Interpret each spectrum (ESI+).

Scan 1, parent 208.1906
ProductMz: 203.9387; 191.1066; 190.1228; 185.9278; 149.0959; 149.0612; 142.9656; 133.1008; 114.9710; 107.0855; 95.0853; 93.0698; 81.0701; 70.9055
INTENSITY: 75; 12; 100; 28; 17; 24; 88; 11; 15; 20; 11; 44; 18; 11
No confident match or formula.

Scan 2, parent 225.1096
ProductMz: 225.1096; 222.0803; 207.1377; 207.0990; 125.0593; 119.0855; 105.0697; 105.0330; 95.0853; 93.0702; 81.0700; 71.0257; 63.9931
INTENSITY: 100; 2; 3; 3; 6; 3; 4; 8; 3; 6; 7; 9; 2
Precursor loses H2O to 207.0990. By mass alone: 95.0853 C7H11+, 81.0700 C6H9+.

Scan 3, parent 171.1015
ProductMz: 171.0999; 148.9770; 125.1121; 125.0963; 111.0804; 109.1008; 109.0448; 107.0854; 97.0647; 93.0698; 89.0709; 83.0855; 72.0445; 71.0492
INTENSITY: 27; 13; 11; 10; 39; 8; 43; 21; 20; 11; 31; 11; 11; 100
C9H15O3+; most likely C9H14O3 as [M+H]+. No structure assigned. (p = 0.83).
Peak formulas, by exact mass: 71.0492: C4H7O+; 83.0855: C6H11+ (loss of C3H4O3); 93.0698: C7H9+ (loss of C2H6O3); 97.0647: C6H9O+ (loss of C3H6O2); 107.0854: C8H11+ (loss of CH2O2 + H2O); 109.1008: C8H13+ (loss of CH2O3); 111.0804: C7H11O+ (loss of C2H4O2); 125.0963: C8H13O+ (loss of CH2O2); 171.0999: precursor

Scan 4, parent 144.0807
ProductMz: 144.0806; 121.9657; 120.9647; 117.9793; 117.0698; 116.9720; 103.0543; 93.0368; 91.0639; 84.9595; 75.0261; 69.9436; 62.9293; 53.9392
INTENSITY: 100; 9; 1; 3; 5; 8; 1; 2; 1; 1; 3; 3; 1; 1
Ion formula probably C10H10N+. This spectrum alone may not be enough to confirm it.

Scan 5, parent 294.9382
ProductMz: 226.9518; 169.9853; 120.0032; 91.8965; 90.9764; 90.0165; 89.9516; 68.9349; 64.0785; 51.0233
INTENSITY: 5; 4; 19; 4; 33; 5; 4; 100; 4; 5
Likely inorganic or metal-containing ion. (p = 0.65).

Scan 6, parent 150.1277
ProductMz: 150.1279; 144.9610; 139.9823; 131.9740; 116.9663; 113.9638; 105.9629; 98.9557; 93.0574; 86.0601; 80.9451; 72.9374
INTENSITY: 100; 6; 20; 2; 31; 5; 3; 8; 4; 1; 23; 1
Ion formula probably C10H16N+.

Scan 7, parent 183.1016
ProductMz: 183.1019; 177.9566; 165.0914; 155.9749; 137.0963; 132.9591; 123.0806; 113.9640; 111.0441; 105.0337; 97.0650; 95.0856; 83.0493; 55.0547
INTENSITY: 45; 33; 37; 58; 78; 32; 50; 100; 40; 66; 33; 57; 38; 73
The ion is C10H15O3+. (p = 0.99).
Peak formulas, by exact mass: 55.0547: C4H7+; 83.0493: C5H7O+; 95.0856: C7H11+ (loss of C3H4O3); 97.0650: C6H9O+ (loss of C4H6O2); 105.0337: C7H5O+ (loss of C3H10O2); 111.0441: C6H7O2+ (loss of C4H8O); 123.0806: C8H11O+ (loss of C2H4O2); 137.0963: C9H13O+ (loss of CH2O2); 165.0914: C10H13O2+ (loss of H2O); 183.1019: precursor

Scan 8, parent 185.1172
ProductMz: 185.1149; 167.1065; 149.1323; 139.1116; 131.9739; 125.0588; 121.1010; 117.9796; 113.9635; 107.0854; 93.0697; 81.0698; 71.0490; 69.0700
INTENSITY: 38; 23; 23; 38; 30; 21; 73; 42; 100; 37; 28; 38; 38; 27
The ion is C10H17O3+. (p = 1.00).
Peak formulas, by exact mass: 69.0700: C5H9+; 71.0490: C4H7O+; 81.0698: C6H9+; 93.0697: C7H9+ (loss of C3H8O3); 107.0854: C8H11+ (loss of C2H6O3); 121.1010: C9H13+ (loss of CH2O2 + H2O); 125.0588: C7H9O2+ (loss of C3H8O); 139.1116: C9H15O+ (loss of CH2O2); 167.1065: C10H15O2+ (loss of H2O)

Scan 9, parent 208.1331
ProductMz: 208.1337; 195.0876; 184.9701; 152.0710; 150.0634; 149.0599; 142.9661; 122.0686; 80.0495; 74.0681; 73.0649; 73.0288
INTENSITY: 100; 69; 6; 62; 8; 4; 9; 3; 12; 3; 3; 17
The ion is C12H18NO2+. (p = 0.92).
Peak formulas, by exact mass: 73.0288: C3H5O2+; 73.0649: C4H9O+; 80.0495: C5H6N+; 149.0599: C9H9O2+ (loss of C3H9N); 152.0710: C8H10NO2+ (loss of C4H8); 208.1337: precursor

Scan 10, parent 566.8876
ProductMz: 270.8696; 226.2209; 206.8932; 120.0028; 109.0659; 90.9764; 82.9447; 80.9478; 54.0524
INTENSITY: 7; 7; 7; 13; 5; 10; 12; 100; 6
Likely inorganic or metal-containing ion. (p = 0.65).

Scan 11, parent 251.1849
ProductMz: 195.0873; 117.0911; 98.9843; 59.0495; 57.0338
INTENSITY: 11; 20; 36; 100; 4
Tentatively Tetrapropylene glycol, CC(O)COC(C)COC(C)COC(C)CO (C12H26O5, [M+H]+). Class: Organooxygen compounds. (p = 0.52).
Peak formulas, by exact mass: 57.0338: C3H5O+; 59.0495: C3H7O+; 117.0911: C6H13O2+
Structure candidates for C12H26O5 [M+H]+, most likely first: Tetrapropylene glycol, CC(O)COC(C)COC(C)COC(C)CO (0.52); CC(O)COCC(C)OC(C)COCC(C)O (0.07); 1-[2-[2-(2-hydroxypropoxy)propoxy]propoxy]propan-2-ol, CC(O)COCC(C)OCC(C)OCC(C)O (0.06); 3-[3-[3-(3-hydroxypropoxy)propoxy]propoxy]propan-1-ol, OCCCOCCCOCCCOCCCO (0.04); something else (0.31)

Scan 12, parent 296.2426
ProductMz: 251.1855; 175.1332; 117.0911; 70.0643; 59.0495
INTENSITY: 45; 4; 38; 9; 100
Ion formula probably C14H34NO5+. (p = 0.71).
Peak formulas, by exact mass: 59.0495: C3H7O+; 117.0911: C6H13O2+; 251.1855: C12H27O5+ (loss of C2H7N)
Structure candidates for C14H30O5 [M+NH4]+, most likely first: CCOCC(C)OCC(C)OCC(C)OCC(C)O (0.27); 2-[2-[2-(2-ethoxypropoxy)propoxy]propoxy]propan-1-ol, CCOC(C)COC(C)COC(C)COC(C)CO (0.08); CCOCCCOCCCOCCCOCCCO (in silico) (0.03); something else (0.62)

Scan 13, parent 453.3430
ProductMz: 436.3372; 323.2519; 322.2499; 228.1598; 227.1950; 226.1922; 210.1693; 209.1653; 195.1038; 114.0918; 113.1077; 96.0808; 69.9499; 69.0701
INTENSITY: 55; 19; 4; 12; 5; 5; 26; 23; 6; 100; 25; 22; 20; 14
[M+H]+ of C24H44N4O4, probably O=C1CCCCCNC(=O)CCCCCNC(=O)CCCCCNC(=O)CCCCCN1. (p = 0.72).
Peak formulas, by exact mass: 69.0701: C5H9+; 96.0808: C6H10N+; 113.1077: C6H13N2+; 114.0918: C6H12NO+; 209.1653: C12H21N2O+; 226.1922: C12H24N3O+; 228.1598: C12H22NO3+; 322.2499: C18H32N3O2+
Structure candidates for C24H44N4O4 [M+H]+, most likely first: O=C1CCCCCNC(=O)CCCCCNC(=O)CCCCCNC(=O)CCCCCN1 (0.72); something else (0.28)

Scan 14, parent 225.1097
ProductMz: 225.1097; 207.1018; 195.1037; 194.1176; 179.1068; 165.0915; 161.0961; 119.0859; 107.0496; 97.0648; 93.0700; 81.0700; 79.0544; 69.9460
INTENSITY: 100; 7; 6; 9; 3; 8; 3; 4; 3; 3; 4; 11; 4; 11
Ion formula probably C10H18NaO4+. This spectrum alone may not be enough to confirm it.

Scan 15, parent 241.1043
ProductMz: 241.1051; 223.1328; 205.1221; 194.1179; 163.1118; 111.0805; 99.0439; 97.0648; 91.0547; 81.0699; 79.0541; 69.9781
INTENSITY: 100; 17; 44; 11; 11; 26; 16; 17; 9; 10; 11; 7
By mass alone: 111.0805 C7H11O+, 99.0439 C5H7O2+, 97.0648 C6H9O+, 91.0547 C7H7+, 81.0699 C6H9+, 79.0541 C6H7+.

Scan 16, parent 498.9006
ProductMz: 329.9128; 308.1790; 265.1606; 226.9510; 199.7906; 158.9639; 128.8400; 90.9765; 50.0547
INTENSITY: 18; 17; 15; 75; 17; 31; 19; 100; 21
Reads as salt cluster ion (C7H3O10F6Na6+). (p = 0.96).

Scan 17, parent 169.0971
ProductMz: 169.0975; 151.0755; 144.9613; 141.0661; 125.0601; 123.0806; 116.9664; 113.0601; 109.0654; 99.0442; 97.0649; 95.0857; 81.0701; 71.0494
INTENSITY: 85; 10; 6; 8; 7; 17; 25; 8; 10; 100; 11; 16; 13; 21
C8H13N2O2+; most likely C8H12N2O2 as [M+H]+. No structure assigned. (p = 0.81).
Peak formulas, by exact mass: 71.0494: C4H7O+ (loss of C4H6N2O); 81.0701: C6H9+ (loss of C2H4N2O2); 95.0857: C7H11+ (loss of CH2N2O2); 97.0649: C6H9O+ (loss of C2H4N2O); 99.0442: C5H7O2+ (loss of C3H6N2); 109.0654: C7H9O+ (loss of CH4N2O); 113.0601: C6H9O2+ (loss of C2H4N2); 125.0601: C7H9O2+ (loss of CH4N2); 141.0661: C6H9N2O2+ (loss of C2H4); 169.0975: precursor

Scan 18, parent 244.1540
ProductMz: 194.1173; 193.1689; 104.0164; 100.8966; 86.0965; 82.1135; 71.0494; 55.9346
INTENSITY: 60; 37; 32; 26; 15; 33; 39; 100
Ion formula probably C12H22NO4+. Some main peaks are unassigned, so the spectrum may be mixed.

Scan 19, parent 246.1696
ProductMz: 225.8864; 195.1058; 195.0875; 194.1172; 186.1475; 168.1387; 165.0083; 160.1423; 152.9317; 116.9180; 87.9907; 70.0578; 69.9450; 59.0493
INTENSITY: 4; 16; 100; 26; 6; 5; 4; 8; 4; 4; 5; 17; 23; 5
Ion formula probably C12H24NO4+. Some main peaks are unassigned, so the spectrum may be mixed.

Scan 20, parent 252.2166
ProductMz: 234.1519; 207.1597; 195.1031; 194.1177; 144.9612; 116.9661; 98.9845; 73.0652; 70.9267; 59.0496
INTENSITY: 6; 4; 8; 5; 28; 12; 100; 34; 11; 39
No confident match or formula.

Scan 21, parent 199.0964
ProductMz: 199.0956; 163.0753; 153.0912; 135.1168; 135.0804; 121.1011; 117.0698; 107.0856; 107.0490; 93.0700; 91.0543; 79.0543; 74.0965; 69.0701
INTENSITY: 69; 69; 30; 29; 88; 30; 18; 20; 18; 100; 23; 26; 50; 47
C10H15O4+; most likely C10H14O4 as [M+H]+. No structure assigned. (p = 0.83).
Peak formulas, by exact mass: 69.0701: C5H9+; 79.0543: C6H7+; 91.0543: C7H7+; 93.0700: C7H9+; 107.0490: C7H7O+ (loss of C3H8O3); 107.0856: C8H11+ (loss of C2H4O4); 117.0698: C9H9+ (loss of CH6O4); 121.1011: C9H13+ (loss of CH2O4); 135.0804: C9H11O+ (loss of CH2O2 + H2O); 153.0912: C9H13O2+ (loss of CH2O2); 163.0753: C10H11O2+ (loss of 2 H2O); 199.0956: precursor

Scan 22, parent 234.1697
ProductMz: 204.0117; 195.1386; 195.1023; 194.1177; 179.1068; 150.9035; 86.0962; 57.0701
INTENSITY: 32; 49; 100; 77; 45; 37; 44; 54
Ion formula probably C11H24NO4+. Some main peaks are unassigned, so the spectrum may be mixed.

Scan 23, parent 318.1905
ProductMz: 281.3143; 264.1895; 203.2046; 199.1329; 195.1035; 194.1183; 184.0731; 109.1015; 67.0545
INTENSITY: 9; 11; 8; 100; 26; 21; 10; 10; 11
By mass alone: 109.1015 C8H13+, 67.0545 C5H7+. Formula candidates: C15H28NO6+ (51% of fragment height).

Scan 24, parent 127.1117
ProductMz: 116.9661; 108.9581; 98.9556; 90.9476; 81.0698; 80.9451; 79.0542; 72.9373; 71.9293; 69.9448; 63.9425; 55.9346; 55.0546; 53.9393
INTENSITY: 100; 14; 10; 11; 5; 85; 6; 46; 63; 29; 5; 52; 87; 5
C8H15O+; most likely C8H14O as [M+H]+. No structure assigned. Some main peaks are unassigned, so the spectrum may be mixed.

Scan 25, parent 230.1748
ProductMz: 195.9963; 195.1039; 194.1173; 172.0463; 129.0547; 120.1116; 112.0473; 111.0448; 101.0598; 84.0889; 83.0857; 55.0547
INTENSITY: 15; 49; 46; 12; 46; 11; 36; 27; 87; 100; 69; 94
The ion is C12H24NO3+. (p = 1.00).
Peak formulas, by exact mass: 55.0547: C4H7+; 83.0857: C6H11+; 101.0598: C5H9O2+; 111.0448: C6H7O2+; 129.0547: C6H9O3+

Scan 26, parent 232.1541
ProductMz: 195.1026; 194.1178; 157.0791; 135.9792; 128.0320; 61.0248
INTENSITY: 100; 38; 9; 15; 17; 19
Ion formula probably C11H22NO4+. Some main peaks are unassigned, so the spectrum may be mixed.

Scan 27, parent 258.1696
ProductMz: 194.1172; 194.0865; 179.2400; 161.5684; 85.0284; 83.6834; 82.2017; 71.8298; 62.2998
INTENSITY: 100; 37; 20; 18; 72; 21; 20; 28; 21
Ion formula probably C13H24NO4+. (p = 0.67).
Peak formulas, by exact mass: 85.0284: C4H5O2+; 194.1172: C11H16NO2+ (loss of C2H8O2)

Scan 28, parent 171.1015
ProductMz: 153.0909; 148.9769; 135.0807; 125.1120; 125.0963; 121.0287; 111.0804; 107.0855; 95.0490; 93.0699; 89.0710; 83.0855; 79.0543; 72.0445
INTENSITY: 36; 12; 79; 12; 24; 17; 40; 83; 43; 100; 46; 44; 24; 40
C9H15O3+; most likely C9H14O3 as [M+H]+. No structure assigned. (p = 0.90).
Peak formulas, by exact mass: 79.0543: C6H7+ (loss of C3H8O3); 83.0855: C6H11+ (loss of C3H4O3); 93.0699: C7H9+ (loss of C2H6O3); 95.0490: C6H7O+ (loss of C3H8O2); 107.0855: C8H11+ (loss of CH2O2 + H2O); 111.0804: C7H11O+ (loss of C2H4O2); 125.0963: C8H13O+ (loss of CH2O2); 135.0807: C9H11O+ (loss of 2 H2O); 153.0909: C9H13O2+ (loss of H2O)
Structure candidates for C9H14O3 [M+H]+, most likely first: 5-(4-oxopentyl)oxolan-2-one, CC(=O)CCCC1CCC(=O)O1 (0.18); 6-(3-oxobutyl)oxan-2-one, CC(=O)CCC1CCCC(=O)O1 (0.04); something else (0.78)

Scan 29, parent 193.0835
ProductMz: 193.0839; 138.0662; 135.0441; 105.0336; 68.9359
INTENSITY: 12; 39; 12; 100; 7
By mass alone: 138.0662 C6H8N3O+. Formula candidates: C7H9N6O+ (58% of fragment height).
